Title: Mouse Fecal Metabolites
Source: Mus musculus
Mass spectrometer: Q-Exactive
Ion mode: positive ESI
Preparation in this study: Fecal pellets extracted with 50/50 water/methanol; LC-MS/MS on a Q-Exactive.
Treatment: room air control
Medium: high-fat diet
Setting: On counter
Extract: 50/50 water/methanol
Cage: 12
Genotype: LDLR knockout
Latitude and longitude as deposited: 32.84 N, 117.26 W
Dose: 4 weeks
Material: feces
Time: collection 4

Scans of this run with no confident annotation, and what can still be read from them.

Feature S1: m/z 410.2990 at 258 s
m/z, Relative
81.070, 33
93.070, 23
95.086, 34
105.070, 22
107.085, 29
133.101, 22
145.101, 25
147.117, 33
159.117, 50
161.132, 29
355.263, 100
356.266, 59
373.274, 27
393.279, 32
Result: [M+H]+ of C24H40O5; probably Muricholic acid, CC(CCC(=O)O)C1CCC2C3C(O)C(O)C4CC(O)CCC4(C)C3CCC12C or a near isomer. Likely class: Steroids and steroid derivatives. What was isolated is the M+1 isotope of that ion. Estimated probability 0.83.

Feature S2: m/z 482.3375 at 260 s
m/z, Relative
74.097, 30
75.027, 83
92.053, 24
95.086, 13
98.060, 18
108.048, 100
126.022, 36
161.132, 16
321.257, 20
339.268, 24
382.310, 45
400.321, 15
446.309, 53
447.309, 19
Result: Low-mass fragments fit 161.132 C12H17+, 95.086 C7H11+, 74.097 C4H12N+. No formula scored well. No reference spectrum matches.

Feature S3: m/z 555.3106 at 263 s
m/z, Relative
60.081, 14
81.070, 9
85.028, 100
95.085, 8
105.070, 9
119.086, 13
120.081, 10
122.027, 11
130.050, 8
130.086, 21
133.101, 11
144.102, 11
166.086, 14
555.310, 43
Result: Low-mass fragments fit 133.101 C10H13+, 130.050 C5H8NO3+, 120.081 C8H10N+, 119.086 C9H11+, 105.070 C8H9+, 95.085 C7H11+, 85.028 C4H5O2+, 81.070 C6H9+, 60.081 C3H10N+. Possible markers: 85.028 (the acylcarnitine marker). No formula scored well. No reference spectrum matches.
